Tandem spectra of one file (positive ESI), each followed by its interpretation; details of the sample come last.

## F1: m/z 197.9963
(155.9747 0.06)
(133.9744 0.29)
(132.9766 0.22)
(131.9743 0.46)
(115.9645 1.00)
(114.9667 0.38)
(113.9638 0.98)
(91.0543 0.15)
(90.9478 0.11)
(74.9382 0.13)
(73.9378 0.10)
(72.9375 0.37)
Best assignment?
Likely inorganic or metal-containing ion. Estimated probability 0.80. RT = 8.2 min

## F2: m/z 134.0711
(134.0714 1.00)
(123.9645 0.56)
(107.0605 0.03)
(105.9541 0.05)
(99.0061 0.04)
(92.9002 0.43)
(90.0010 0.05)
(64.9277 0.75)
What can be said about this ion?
Likely inorganic or metal-containing ion. Estimated probability 0.80. RT = 8.1 min

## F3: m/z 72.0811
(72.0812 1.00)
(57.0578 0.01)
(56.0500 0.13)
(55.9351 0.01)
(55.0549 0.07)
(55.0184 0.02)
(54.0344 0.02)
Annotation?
Likely formula C4H9N ([M+H]+, ion C4H10N+). Estimated probability 0.90. RT = 11.8 min.
Candidates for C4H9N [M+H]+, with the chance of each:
Pyrrolidine, C1CCNC1: 0.43
3-Buten-1-amine, C=CCCN: 0.08
cyclopropyl(methanidyl)azanium, [CH2-][NH2+]C1CC1: 0.03
none of these: 0.46
Annotated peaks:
72.0812 precursor
56.0500 C3H6N+ loss of CH4
55.0549 C4H7+ loss of NH3

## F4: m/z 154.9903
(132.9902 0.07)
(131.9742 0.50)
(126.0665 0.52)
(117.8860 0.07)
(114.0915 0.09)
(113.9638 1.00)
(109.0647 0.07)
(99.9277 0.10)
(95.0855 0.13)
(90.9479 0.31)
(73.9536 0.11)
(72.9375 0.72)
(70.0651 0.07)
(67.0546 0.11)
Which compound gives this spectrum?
Likely inorganic or metal-containing ion. Estimated probability 0.80. RT = 10.5 min

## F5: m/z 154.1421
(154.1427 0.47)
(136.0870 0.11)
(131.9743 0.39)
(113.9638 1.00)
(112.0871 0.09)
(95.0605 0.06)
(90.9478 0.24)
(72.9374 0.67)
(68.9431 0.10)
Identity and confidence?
Ion formula probably C9H17N2+. The selected precursor is its M+1 isotope peak. RT = 11.8 min

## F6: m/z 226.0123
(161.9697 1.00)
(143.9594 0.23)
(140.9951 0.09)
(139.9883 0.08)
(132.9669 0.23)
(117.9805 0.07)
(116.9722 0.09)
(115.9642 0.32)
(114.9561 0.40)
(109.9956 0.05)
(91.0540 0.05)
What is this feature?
Likely inorganic or metal-containing ion. Estimated probability 0.80. RT = 9.5 min

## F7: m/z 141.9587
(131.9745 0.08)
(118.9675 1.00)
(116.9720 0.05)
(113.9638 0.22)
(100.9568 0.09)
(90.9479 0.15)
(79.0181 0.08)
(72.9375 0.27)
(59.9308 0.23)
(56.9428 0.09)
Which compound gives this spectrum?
Likely inorganic or metal-containing ion. Estimated probability 0.80. RT = 8.5 min

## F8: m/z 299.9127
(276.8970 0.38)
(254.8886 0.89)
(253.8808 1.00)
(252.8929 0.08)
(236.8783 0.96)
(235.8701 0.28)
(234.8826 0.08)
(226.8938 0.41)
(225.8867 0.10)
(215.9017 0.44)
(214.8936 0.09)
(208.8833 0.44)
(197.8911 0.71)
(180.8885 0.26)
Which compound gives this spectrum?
Likely inorganic or metal-containing ion. Estimated probability 0.80. RT = 12.1 min

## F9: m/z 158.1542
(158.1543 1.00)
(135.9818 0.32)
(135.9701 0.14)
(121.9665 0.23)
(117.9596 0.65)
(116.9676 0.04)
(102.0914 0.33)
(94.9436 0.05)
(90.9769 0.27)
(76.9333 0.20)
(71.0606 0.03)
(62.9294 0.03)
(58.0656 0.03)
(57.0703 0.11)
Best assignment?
Likely formula C9H19NO ([M+H]+, ion C9H20NO+). RT = 9.1 min

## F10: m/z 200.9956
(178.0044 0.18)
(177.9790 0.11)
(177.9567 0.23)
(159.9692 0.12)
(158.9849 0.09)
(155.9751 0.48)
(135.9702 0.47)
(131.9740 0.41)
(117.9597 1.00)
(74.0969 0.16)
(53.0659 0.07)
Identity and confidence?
Likely inorganic or metal-containing ion. Estimated probability 0.80. RT = 8.6 min

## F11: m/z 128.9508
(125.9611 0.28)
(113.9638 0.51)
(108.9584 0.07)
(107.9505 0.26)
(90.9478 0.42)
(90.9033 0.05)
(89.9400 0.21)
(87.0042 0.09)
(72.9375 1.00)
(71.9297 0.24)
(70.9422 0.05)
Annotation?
Likely inorganic or metal-containing ion. Estimated probability 0.80. RT = 12.2 min

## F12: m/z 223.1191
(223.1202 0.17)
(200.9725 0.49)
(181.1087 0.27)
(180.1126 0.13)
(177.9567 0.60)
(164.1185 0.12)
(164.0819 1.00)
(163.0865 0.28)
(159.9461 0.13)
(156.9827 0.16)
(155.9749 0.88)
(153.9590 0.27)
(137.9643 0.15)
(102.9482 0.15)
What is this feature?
Precursor loses C2H2O to 181.1087, HNCO to 180.1126. No formula scored well. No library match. RT = 11.7 min

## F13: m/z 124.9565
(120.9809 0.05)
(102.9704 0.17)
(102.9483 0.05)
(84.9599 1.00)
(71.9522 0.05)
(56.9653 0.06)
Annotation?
Likely inorganic or metal-containing ion. Estimated probability 0.80. RT = 12.0 min

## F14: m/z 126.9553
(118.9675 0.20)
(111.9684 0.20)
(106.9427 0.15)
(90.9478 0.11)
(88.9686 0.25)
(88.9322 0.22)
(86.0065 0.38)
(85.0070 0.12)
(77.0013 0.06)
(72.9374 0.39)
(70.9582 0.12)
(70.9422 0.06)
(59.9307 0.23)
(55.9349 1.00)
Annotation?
Likely inorganic or metal-containing ion. Estimated probability 0.80. RT = 11.9 min

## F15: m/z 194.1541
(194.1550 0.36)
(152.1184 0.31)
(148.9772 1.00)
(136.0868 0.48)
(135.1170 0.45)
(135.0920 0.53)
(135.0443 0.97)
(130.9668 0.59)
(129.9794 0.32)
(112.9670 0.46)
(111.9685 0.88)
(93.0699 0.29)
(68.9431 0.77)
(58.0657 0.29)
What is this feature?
Ion formula probably C12H20NO+. The call may need more than this one scan. Some main peaks are unassigned, so the spectrum may be mixed. RT = 11.8 min

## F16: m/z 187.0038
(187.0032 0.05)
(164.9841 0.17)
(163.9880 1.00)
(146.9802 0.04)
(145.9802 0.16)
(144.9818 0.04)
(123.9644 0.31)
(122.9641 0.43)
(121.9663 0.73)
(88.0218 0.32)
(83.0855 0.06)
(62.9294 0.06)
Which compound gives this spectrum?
Likely inorganic or metal-containing ion. Estimated probability 0.80. RT = 7.8 min

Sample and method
Instrument: Q Exactive
Sample metadata: method: C18 reversed-phase UHPLC, Q Exactive, LC-MS/MS; material: Sigma chemical standard mixture; run type: standard
Project: ONR - Primary - Standards
MassIVE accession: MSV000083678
